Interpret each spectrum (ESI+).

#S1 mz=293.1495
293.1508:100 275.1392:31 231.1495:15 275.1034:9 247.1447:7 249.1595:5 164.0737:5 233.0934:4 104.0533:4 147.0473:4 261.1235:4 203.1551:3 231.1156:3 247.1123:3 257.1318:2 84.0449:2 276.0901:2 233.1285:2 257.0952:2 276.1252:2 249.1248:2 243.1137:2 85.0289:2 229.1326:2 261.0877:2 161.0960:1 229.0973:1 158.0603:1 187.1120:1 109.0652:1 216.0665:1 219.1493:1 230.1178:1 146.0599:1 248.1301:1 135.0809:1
Composition C15H21N2O4+; not identified further. A better scan would help confirm this. It comes off at 194 s.
Fragment ions: 293.1508 C15H21N2O4+ (precursor); 275.1392 C15H19N2O3+ (loss of H2O); 261.1235 C14H17N2O3+ (loss of CH4O); 249.1595 C14H21N2O2+ (loss of CO2); 247.1447 C14H19N2O2+ (loss of CH2O2); 243.1137 C14H15N2O2+ (loss of CH6O2); 233.1285 C13H17N2O2+ (loss of C2H4O2); 231.1495 C14H19N2O+ (loss of CH2O3); 230.1178 C14H16NO2+ (loss of CH5NO2); 229.0973 C13H13N2O2+ (loss of C2H8O2); 219.1493 C13H19N2O+ (loss of C2H2O3); 216.0665 C12H10NO3+ (loss of C3H11NO); 203.1551 C13H19N2+ (loss of C2H2O4); 187.1120 C13H15O+; 158.0603 C10H8NO+; 146.0599 C9H8NO+; 109.0652 C7H9O+; 85.0289 C4H5O2+; 84.0449 C4H6NO+

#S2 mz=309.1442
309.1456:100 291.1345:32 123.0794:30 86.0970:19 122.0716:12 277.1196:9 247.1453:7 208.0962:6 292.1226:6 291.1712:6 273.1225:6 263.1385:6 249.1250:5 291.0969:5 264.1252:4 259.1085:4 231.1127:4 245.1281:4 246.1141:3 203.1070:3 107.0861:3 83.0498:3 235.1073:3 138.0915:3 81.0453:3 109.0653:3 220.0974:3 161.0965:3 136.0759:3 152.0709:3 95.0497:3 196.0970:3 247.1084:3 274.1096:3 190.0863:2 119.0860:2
Composition C15H21N2O5+; not identified further. It comes off at 194 s.

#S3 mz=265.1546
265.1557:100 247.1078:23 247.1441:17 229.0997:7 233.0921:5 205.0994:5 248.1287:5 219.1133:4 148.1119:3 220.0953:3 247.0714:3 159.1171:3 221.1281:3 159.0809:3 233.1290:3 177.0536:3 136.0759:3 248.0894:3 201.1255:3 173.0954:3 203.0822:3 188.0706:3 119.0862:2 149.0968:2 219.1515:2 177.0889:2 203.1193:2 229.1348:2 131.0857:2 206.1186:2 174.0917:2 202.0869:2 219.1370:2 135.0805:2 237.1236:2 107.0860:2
Composition C14H21N2O3+; not identified further. A better scan would help confirm this. It comes off at 195 s.

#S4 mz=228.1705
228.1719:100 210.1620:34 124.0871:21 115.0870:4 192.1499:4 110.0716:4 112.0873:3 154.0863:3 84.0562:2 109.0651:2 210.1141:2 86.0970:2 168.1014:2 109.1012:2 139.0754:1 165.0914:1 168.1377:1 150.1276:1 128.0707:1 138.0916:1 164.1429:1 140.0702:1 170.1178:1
Composition C11H22N3O2+; not identified further. It comes off at 197 s.

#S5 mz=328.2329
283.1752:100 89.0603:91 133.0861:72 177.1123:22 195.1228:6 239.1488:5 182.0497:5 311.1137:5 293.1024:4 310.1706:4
[M+NH4]+ of C14H30O7; best candidate, uncertain: CCOCCOCCOCCOCCOCCOCCO. It comes off at 199 s.
Fragment ions: 283.1752 C12H27O7+ (loss of C2H7N); 239.1488 C10H23O6+ (loss of C4H11NO); 195.1228 C8H19O5+; 177.1123 C8H17O4+; 89.0603 C4H9O2+
Structure candidates for C14H30O7 [M+NH4]+, most likely first: 61% CCOCCOCCOCCOCCOCCOCCO; 39% not listed

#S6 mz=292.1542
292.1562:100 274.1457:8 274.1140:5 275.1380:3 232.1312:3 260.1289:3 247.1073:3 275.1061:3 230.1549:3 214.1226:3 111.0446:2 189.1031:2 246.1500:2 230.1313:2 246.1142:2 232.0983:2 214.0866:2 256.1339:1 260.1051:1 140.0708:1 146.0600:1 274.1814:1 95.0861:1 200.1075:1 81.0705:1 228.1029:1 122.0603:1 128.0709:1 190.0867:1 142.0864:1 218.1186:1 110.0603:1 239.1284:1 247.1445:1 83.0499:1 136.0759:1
Mass differences fit CH4O to 260.1289, 2 H2O to 256.1339, CH2O2 to 246.1500. Fragments with one fitting formula: 142.0864 C7H12NO2+, 140.0708 C7H10NO2+, 136.0759 C8H10NO+, 128.0709 C6H10NO2+, 122.0603 C7H8NO+, 110.0603 C6H8NO+, 95.0861 C7H11+. No confident formula. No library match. It comes off at 201 s.

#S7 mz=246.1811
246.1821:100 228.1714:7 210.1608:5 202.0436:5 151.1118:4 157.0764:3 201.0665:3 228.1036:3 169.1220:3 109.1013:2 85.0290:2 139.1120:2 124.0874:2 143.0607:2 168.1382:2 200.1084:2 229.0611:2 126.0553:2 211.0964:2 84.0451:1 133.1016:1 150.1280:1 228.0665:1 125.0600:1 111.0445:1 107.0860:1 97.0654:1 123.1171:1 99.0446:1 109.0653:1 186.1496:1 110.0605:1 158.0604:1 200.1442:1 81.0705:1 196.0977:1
Best ion formula, uncertain: C11H24N3O3+. This ion alone may not settle the call. It comes off at 201 s.
Fragment ions: 246.1821 C11H24N3O3+ (precursor); 228.1714 C11H22N3O2+ (loss of H2O); 210.1608 C11H20N3O+ (loss of 2 H2O); 186.1496 C10H20NO2+ (loss of CH4N2O); 169.1220 C10H17O2+ (loss of CH7N3O); 168.1382 C10H18NO+ (loss of CH6N2O2); 151.1118 C10H15O+ (loss of CH9N3O2); 150.1280 C10H16N+ (loss of CH8N2O3); 139.1120 C9H15O+; 126.0553 C6H8NO2+; 125.0600 C7H9O2+; 124.0874 C6H10N3+; 123.1171 C9H15+; 111.0445 C6H7O2+; 110.0605 C6H8NO+; 109.1013 C8H13+; 109.0653 C7H9O+; 107.0860 C8H11+; 99.0446 C5H7O2+; 97.0654 C6H9O+; 85.0290 C4H5O2+; 84.0451 C4H6NO+; 81.0705 C6H9+

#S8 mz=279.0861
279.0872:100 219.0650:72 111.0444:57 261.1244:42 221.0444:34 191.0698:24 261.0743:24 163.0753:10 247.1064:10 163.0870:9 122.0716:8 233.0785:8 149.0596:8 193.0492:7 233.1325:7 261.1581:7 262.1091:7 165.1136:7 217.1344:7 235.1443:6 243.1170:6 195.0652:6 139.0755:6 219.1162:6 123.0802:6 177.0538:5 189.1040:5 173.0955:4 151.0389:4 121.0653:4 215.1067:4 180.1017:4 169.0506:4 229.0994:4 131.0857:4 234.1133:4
Ion C14H15O6+, likely [M+H]+ of C14H14O6; structure open. A better scan would help confirm this. It comes off at 202 s.
Fragment ions: 279.0872 C14H15O6+ (precursor); 221.0444 C11H9O5+ (loss of C3H6O); 219.0650 C12H11O4+ (loss of C2H4O2); 195.0652 C10H11O4+ (loss of C4H4O2); 193.0492 C10H9O4+ (loss of C4H6O2); 191.0698 C11H11O3+ (loss of C3H4O3); 177.0538 C10H9O3+; 163.0753 C10H11O2+; 151.0389 C8H7O3+; 149.0596 C9H9O2+; 139.0755 C8H11O2+; 131.0857 C10H11+; 121.0653 C8H9O+; 111.0444 C6H7O2+

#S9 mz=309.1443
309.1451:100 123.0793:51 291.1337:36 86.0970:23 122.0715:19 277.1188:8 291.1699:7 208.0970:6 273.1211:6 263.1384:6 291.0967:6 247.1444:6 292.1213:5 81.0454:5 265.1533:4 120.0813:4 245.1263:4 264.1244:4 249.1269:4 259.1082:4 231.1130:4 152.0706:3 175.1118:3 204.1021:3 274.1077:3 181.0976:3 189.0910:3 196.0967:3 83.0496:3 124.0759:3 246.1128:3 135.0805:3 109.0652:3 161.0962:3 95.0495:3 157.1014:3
Composition C15H21N2O5+; not identified further. It comes off at 202 s.

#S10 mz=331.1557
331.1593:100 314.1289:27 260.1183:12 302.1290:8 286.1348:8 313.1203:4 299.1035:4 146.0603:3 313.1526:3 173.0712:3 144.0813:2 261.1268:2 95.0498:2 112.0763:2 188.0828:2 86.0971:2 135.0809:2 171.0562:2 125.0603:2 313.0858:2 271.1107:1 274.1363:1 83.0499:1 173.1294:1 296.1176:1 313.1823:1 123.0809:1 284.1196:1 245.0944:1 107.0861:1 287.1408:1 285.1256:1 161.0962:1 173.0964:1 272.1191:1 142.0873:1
Mass differences fit NH3 to 314.1289, CH3NO to 286.1348. Tentative formulas, best first: C20H19N4O+, score 0.68. The first would be C20H18N4O as [M+H]+. Assuming C20H19N4O+: fragment formulas: 314.1289 C20H16N3O+, 302.1290 C19H16N3O+, 296.1176 C20H14N3+, 286.1348 C19H16N3+, 272.1191 C18H14N3+, 260.1183 C17H14N3+, 188.0828 C10H10N3O+, 173.0712 C10H9N2O+, 171.0562 C10H7N2O+, 146.0603 C9H8NO+, 144.0813 C10H10N+, 112.0763 C6H10NO+, 107.0861 C8H11+, 95.0498 C6H7O+, 83.0499 C5H7O+. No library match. It comes off at 204 s.

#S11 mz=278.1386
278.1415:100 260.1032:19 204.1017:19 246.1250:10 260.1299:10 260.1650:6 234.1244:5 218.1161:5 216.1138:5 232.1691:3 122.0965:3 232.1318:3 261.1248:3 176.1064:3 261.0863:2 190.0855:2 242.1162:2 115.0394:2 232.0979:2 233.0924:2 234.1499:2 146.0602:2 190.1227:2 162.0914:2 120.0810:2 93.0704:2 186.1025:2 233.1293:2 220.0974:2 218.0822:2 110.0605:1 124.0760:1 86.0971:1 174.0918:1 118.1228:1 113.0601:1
Mass differences fit CO2 to 234.1499, C2H6O to 232.0979. Fragments with one fitting formula: 124.0760 C7H10NO+, 122.0965 C8H12N+, 120.0810 C8H10N+, 115.0394 C5H7O3+, 113.0601 C6H9O2+, 110.0605 C6H8NO+, 93.0704 C7H9+. No confident formula. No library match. It comes off at 204 s.

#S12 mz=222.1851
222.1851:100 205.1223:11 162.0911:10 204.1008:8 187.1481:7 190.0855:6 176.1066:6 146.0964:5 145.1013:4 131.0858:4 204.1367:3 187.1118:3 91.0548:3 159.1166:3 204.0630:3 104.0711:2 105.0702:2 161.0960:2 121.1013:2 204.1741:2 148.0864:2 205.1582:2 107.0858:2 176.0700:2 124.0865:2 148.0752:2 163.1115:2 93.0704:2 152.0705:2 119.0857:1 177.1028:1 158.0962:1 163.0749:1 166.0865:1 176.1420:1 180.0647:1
Composition C14H24NO+; not identified further. It comes off at 204 s.

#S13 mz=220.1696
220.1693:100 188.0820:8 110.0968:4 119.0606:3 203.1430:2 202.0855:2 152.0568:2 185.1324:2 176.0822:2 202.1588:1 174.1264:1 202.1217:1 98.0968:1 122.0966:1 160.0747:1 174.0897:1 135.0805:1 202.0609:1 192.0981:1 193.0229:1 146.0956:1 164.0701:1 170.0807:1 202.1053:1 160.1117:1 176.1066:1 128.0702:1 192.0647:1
Best ion formula, uncertain: C14H22NO+. It comes off at 205 s.

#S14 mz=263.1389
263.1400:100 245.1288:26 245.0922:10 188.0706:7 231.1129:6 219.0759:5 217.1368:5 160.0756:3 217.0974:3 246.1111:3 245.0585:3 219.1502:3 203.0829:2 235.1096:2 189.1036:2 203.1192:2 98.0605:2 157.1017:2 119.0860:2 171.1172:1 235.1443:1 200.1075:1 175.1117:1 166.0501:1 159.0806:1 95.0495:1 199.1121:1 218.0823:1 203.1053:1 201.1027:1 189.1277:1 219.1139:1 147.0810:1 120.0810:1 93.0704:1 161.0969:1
[M+H]+ of C14H18N2O3; a weak lead is CC(CC(=O)O)NCCc1c[nH]c2ccc(O)cc12 or something close to it. It comes off at 205 s.
Fragment ions: 263.1400 C14H19N2O3+ (precursor); 245.1288 C14H17N2O2+ (loss of H2O); 235.1443 C13H19N2O2+ (loss of CO); 231.1129 C13H15N2O2+ (loss of CH4O); 219.1502 C13H19N2O+ (loss of CO2); 219.1139 C12H15N2O2+ (loss of C2H4O); 219.0759 C11H11N2O3+ (loss of C3H8); 217.0974 C12H13N2O2+ (loss of C2H6O); 201.1027 C12H13N2O+ (loss of C2H6O2); 200.1075 C13H14NO+ (loss of CH5NO2); 189.1277 C13H17O+ (loss of CH2N2O2); 188.0706 C11H10NO2+ (loss of C3H9NO); 175.1117 C12H15O+ (loss of C2H4N2O2); 171.1172 C13H15+ (loss of CH4N2O3); 166.0501 C8H8NO3+ (loss of C6H11N); 160.0756 C10H10NO+; 159.0806 C11H11O+; 147.0810 C10H11O+; 120.0810 C8H10N+; 119.0860 C9H11+; 98.0605 C5H8NO+; 95.0495 C6H7O+; 93.0704 C7H9+
Structure candidates for C14H18N2O3 [M+H]+, most likely first: 8% CC(CC(=O)O)NCCc1c[nH]c2ccc(O)cc12; 4% CCC(NCCc1c[nH]c2ccc(O)cc12)C(=O)O; 88% not listed

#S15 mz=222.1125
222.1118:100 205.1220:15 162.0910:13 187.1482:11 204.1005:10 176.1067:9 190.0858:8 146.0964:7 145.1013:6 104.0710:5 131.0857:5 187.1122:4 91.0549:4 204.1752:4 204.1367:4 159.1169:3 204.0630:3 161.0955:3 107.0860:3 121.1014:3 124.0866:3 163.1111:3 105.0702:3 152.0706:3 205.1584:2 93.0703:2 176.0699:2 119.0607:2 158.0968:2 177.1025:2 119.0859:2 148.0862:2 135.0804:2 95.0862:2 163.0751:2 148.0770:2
Ion C12H16NO3+, likely [M+H]+ of C12H15NO3; structure open. It comes off at 205 s.
Fragment ions: 222.1118 C12H16NO3+ (precursor); 190.0858 C11H12NO2+ (loss of CH4O); 176.1067 C11H14NO+ (loss of CH2O2); 176.0699 C10H10NO2+ (loss of C2H6O); 163.1111 C11H15O+ (loss of CHNO2); 163.0751 C10H11O2+ (loss of C2H5NO); 162.0910 C10H12NO+ (loss of C2H4O2); 158.0968 C11H12N+ (loss of CH2O2 + H2O); 152.0706 C8H10NO2+ (loss of C4H6O); 146.0964 C10H12N+ (loss of C2H4O3); 131.0857 C10H11+ (loss of C2H5NO3); 119.0859 C9H11+; 107.0860 C8H11+; 105.0702 C8H9+; 104.0710 C4H10NO2+; 95.0862 C7H11+; 93.0703 C7H9+; 91.0549 C7H7+

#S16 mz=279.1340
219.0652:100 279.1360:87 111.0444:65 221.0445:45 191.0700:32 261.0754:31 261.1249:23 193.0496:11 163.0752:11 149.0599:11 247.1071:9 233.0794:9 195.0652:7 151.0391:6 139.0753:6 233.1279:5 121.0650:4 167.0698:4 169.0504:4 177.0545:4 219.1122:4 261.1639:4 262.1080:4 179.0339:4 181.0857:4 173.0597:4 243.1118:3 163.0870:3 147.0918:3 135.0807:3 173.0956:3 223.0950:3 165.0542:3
Mass differences fit H2O to 261.1249. Fragments with one fitting formula: 111.0444 C6H7O2+. No confident formula. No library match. It comes off at 206 s.

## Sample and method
Source given for the study: environmental samples
MS platform: Q Exactive
Preparation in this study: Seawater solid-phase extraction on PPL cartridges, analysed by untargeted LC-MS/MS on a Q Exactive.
Material: coastal sea water DOM
Extract: PPL solid-phase extraction
Project: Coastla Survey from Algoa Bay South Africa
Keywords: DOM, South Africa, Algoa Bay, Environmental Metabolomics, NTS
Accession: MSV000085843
